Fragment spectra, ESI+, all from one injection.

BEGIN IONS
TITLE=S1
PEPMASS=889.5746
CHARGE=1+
489.256 216
483.239 50
467.274 999
399.286 45 C21H39N2O5+
END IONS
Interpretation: Best ion formula, uncertain: C44H81N4O14+. Another ion of the same compound would help confirm this. (p = 0.70). Eluted at 6.5 min.

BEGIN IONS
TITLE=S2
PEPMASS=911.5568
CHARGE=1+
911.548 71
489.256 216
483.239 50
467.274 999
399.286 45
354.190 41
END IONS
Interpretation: Best ion formula, uncertain: C44H80N4NaO14+. Another ion of the same compound would help confirm this. (p = 0.62). Eluted at 6.5 min.

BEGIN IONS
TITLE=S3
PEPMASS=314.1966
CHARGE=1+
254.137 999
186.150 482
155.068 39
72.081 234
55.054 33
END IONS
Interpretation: Best ion formula, uncertain: C16H28NO5+. This scan alone may not settle the call. Eluted at 6.5 min.

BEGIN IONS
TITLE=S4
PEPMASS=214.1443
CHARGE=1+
208.128 43
186.150 999 C10H20NO2+ (CO lost)
168.140 31
155.068 80
72.081 485 C4H10N+ (C7H10O3 lost)
55.054 68 C4H7+ (C7H13NO3 lost)
END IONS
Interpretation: Composition C11H20NO3+; not identified further. This scan alone may not settle the call. (p = 0.92). Eluted at 6.5 min.

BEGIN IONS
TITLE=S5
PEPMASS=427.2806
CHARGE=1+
354.190 999 C18H28NO6+ (C4H11N lost)
276.119 48
254.137 190
186.150 92 C10H20NO2+
72.081 44 C4H10N+
END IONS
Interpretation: Best ion formula, uncertain: C22H39N2O6+. This scan alone may not settle the call. (p = 0.75). Eluted at 6.5 min.

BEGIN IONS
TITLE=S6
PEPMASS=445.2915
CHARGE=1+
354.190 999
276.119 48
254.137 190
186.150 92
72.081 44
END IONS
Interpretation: Composition C22H41N2O7+; not identified further. Another ion of the same compound would help confirm this. Much of the strong signal is not assigned to this ion. Eluted at 6.5 min.

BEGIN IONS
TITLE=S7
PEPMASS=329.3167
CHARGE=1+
302.306 137 C18H40NO2+ (HCN lost)
284.295 243 C18H38NO+ (CH3NO lost)
268.264 999 C17H34NO+ (C2H7NO lost)
END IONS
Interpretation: Composition C19H41N2O2+; not identified further. (p = 0.98). Eluted at 6.6 min.
Structure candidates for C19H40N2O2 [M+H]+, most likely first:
N,N-dimethyl-3-(tetradecanoylamino)propan-1-amine oxide, CCCCCCCCCCCCCC(=O)NCCC[N+](C)(C)[O-] (20%)
none of these (80%)

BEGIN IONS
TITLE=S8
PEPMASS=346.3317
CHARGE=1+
284.295 999 C18H38NO+ (C2H6O2 lost)
270.279 444 C17H36NO+ (C3H8O2 lost)
END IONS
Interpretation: Composition C20H44NO3+; not identified further. (p = 0.99). Eluted at 6.7 min.

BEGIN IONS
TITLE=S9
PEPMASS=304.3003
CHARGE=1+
304.302 144 C21H38N+ (precursor)
212.238 999 C14H30N+ (C7H8 lost)
91.055 630 C7H7+
END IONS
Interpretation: [M]+ of C21H38N: Benzododecinium, CCCCCCCCCCCC[N+](C)(C)Cc1ccccc1, or an isomer much like it. Likely class: Benzene and substituted derivatives. (p = 0.97). Eluted at 7.1 min.
Structure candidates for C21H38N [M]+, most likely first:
Benzododecinium, CCCCCCCCCCCC[N+](C)(C)Cc1ccccc1 (97%)
none of these (3%)

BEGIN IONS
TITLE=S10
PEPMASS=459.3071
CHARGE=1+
367.221 458
254.138 999 C13H20NO4+
END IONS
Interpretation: Likely formula C23H42N2O7 ([M+H]+, ion C23H43N2O7+). Likely class: Peptidomimetics. Another ion of the same compound would help confirm this. (p = 0.88). Eluted at 7.2 min.

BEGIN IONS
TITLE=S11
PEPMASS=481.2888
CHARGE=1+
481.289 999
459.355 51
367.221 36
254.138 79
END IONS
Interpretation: Likely formula C23H42N2O7 ([M+Na]+, ion C23H42N2NaO7+). This scan alone may not settle the call. (p = 0.90). Eluted at 7.2 min.

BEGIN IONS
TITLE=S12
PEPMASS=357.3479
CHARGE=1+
330.338 118 C20H44NO2+ (HCN lost)
312.327 91 C20H42NO+ (CH3NO lost)
296.295 999 C19H38NO+ (C2H7NO lost)
END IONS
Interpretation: Composition C21H45N2O2+; not identified further. (p = 0.99). Eluted at 7.4 min.

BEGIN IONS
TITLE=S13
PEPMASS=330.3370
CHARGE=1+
330.338 118 C20H44NO2+ (precursor)
312.327 91 C20H42NO+ (H2O lost)
296.295 999 C19H38NO+ (CH6O lost)
END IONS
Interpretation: Composition C20H44NO2+; not identified further. (p = 0.98). Eluted at 7.4 min.

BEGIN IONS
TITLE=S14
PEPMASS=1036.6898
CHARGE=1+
1036.691 999 C53H94N7O13+ (precursor)
1033.698 23
1032.695 99
1018.681 93 C53H92N7O12+ (H2O lost)
937.622 60 C48H85N6O12+ (C5H9NO lost)
806.528 18
723.528 24
687.456 15
671.434 473
667.439 19
653.423 32
610.442 42
592.432 14
497.359 22
END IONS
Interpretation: Likely formula C53H93N7O13 ([M+H]+, ion C53H94N7O13+). (p = 0.85). Eluted at 8.8 min.

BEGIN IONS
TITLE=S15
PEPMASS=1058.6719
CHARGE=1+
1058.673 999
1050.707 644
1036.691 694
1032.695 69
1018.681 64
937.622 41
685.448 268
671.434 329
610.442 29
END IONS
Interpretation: Composition C53H93N7NaO13+; not identified further. Another ion of the same compound would help confirm this. Eluted at 8.8 min.

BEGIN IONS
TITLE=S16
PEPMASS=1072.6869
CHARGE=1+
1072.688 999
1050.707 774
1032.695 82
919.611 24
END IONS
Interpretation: Composition C54H95N7NaO13+; not identified further. Another ion of the same compound would help confirm this. Eluted at 8.8 min.

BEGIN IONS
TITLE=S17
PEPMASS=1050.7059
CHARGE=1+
1050.707 999 C54H96N7O13+ (precursor)
1032.695 106 C54H94N7O12+ (H2O lost)
919.611 31
723.528 26
685.448 415
667.441 18
END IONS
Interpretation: Tentatively CCC(C)CCCCCCCCCC1CC(=O)NC(CC(=O)O)C(=O)NC(CC(C)C)C(=O)NC(CC(C)C)C(=O)NC(C(C)C)C(=O)NC(CCC(=O)O)C(=O)NC(CC(C)C)C(=O)NC(CC(C)C)C(=O)O1 or a related isomer (C54H95N7O13, [M+H]+). (p = 0.51). Eluted at 8.8 min.

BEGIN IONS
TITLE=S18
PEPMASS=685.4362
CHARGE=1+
685.437 999 C42H63NaO4P+ (precursor)
663.452 118
659.570 25
613.564 23
613.563 60
607.391 289
551.328 493
495.267 769 C30H40O4P+ (C12H23Na lost)
439.205 170 C26H32O4P+
413.267 99
353.266 461
END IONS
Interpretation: [M+Na]+ of C42H63O4P; best candidate, uncertain: Tris(2,4-di-tert-butylphenyl)phosphate, CC(C)(C)c1ccc(OP(=O)(Oc2ccc(C(C)(C)C)cc2C(C)(C)C)Oc2ccc(C(C)(C)C)cc2C(C)(C)C)c(C(C)(C)C)c1. (p = 0.60). Eluted at 9.4 min.
Structure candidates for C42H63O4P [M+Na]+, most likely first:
Tris(2,4-di-tert-butylphenyl)phosphate, CC(C)(C)c1ccc(OP(=O)(Oc2ccc(C(C)(C)C)cc2C(C)(C)C)Oc2ccc(C(C)(C)C)cc2C(C)(C)C)c(C(C)(C)C)c1 (60%)
tris(3,5-ditert-butylphenyl) phosphate, CC(C)(C)c1cc(OP(=O)(Oc2cc(C(C)(C)C)cc(C(C)(C)C)c2)Oc2cc(C(C)(C)C)cc(C(C)(C)C)c2)cc(C(C)(C)C)c1 (5%)
none of these (35%)

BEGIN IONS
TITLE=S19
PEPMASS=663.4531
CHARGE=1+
631.543 30
613.564 30
613.563 77
607.391 376 C38H56O4P+ (C4H8 lost)
585.535 67
495.267 999 C30H40O4P+ (C12H24 lost)
439.205 221 C26H32O4P+
353.266 599
325.236 33
END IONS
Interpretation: Likely formula C42H63O4P ([M+H]+, ion C42H64O4P+). (p = 0.74). Eluted at 9.4 min.
Structure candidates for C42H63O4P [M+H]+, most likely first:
Tris(2,4-di-tert-butylphenyl)phosphate, CC(C)(C)c1ccc(OP(=O)(Oc2ccc(C(C)(C)C)cc2C(C)(C)C)Oc2ccc(C(C)(C)C)cc2C(C)(C)C)c(C(C)(C)C)c1 (31%)
tris[3,5-di(butan-2-yl)phenyl] phosphate, CCC(C)c1cc(OP(=O)(Oc2cc(C(C)CC)cc(C(C)CC)c2)Oc2cc(C(C)CC)cc(C(C)CC)c2)cc(C(C)CC)c1 (7%)
none of these (62%)

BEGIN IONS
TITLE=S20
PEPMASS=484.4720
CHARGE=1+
484.473 454 C30H62NO3+ (precursor)
283.263 999 C18H35O2+
268.266 63
256.263 65 C16H34NO+
228.232 305 C14H30NO+
END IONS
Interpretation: Best ion formula, uncertain: C30H62NO3+. (p = 0.57). Eluted at 9.5 min.

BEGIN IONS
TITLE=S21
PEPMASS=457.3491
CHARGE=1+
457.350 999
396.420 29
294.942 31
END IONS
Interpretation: Best ion formula, uncertain: C24H50NaO6+. This scan alone may not settle the call. Eluted at 9.5 min.

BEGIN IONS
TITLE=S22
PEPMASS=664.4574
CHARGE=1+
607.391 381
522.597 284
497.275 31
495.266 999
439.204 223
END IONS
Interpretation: [M+H]+ of C42H63O4P; best candidate, uncertain: Tris(2,4-di-tert-butylphenyl)phosphate, CC(C)(C)c1ccc(OP(=O)(Oc2ccc(C(C)(C)C)cc2C(C)(C)C)Oc2ccc(C(C)(C)C)cc2C(C)(C)C)c(C(C)(C)C)c1. What was isolated is the M+1 isotope of that ion. (p = 0.56). Eluted at 9.6 min.

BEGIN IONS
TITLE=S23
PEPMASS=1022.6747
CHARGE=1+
1022.675 999 C52H92N7O13+ (precursor)
1004.664 186 C52H90N7O12+ (H2O lost)
923.620 47
919.612 40 C48H83N6O11+ (C4H9NO2 lost)
891.580 46
824.521 142
695.486 36
686.441 423
671.435 959
667.439 112
610.442 38
568.362 47
531.485 96
406.330 53
END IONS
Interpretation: [M+H]+ of C52H91N7O13; probably Surfactin B, CC(C)CCCCCCCCC1CC(=O)NC(CCC(=O)O)C(=O)NC(CC(C)C)C(=O)NC(CC(C)C)C(=O)NC(C(C)C)C(=O)NC(CC(=O)O)C(=O)NC(CC(C)C)C(=O)NC(CC(C)C)C(=O)O1 or a near isomer. (p = 0.74). Eluted at 9.8 min.

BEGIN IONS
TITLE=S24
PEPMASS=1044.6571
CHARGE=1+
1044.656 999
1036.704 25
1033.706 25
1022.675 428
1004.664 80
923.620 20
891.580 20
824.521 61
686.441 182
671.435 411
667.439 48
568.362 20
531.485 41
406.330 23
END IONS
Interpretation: Best ion formula, uncertain: C52H91N7NaO13+. (p = 0.57). Eluted at 9.8 min.

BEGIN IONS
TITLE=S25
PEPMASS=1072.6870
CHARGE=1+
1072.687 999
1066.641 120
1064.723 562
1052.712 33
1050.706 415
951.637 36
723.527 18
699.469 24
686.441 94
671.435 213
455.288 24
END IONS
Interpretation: Composition C54H95N7NaO13+; not identified further. Another ion of the same compound would help confirm this. Eluted at 9.8 min.

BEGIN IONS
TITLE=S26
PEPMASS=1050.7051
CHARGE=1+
1050.706 999 C54H96N7O13+ (precursor)
1033.706 31
1032.702 75
951.637 87 C49H87N6O12+ (C5H9NO lost)
737.542 21
723.527 44
699.469 57
671.435 514
625.467 27
610.442 31
572.367 19
511.372 21
455.288 58
398.288 18
END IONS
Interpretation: Tentatively CCCC1NC(=O)C(CCC(=O)O)NC(=O)CC(CCCCCCCCCCCC(C)C)OC(=O)C(C(C)C)NC(=O)C(CC(C)C)NC(=O)C(CC(=O)O)NC(=O)C(CC(C)C)NC(=O)C(CC(C)C)NC1=O or a related isomer (C54H95N7O13, [M+H]+). (p = 0.52). Eluted at 9.8 min.

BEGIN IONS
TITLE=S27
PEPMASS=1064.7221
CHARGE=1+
1064.723 999 C55H98N7O13+ (precursor)
1058.674 30
1052.712 58
1050.706 738 C54H96N7O13+ (CH2 lost)
1033.706 23
1032.702 55
951.637 64
823.529 114 C44H75N2O12+
699.469 42
END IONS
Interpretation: Best ion formula, uncertain: C55H98N7O13+. This scan alone may not settle the call. (p = 0.71). Eluted at 9.8 min.

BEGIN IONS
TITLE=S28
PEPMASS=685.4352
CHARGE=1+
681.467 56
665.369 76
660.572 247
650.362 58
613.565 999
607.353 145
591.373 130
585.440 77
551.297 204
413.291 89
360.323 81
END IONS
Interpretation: Composition C42H63NaO4P+; not identified further. Another ion of the same compound would help confirm this. Much of the strong signal is not assigned to this ion. Eluted at 9.8 min.

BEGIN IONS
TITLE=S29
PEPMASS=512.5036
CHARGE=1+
512.504 477 C32H66NO3+ (precursor)
475.282 34
437.186 424
417.244 34
411.188 98
311.294 139 C20H39O2+
302.215 98
283.264 781 C18H35O2+
282.280 999 C18H36NO+
281.296 235
274.278 33
256.265 417 C16H34NO+
254.249 342 C16H32NO+
253.264 69
END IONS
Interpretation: Composition C32H66NO3+; not identified further. This scan alone may not settle the call. (p = 0.95). Eluted at 9.9 min.

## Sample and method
Organism or sample type: Bacillus
Instrument: Waters Vion IMS QTof
This injection: strain: Bacillus phylogenetic group B1; material: fermentation broth supernatant; extract: ethyl acetate; chromatography: Reversed phase; ACQUITY UPLC BEH C18 (50 x 2.1mm,1.7um)
Study: Metabolomics and Molecular Networking-Guided Screening of Bacillus-Derived Bioactive Compounds Against a Highly Lethal Vibrio Species
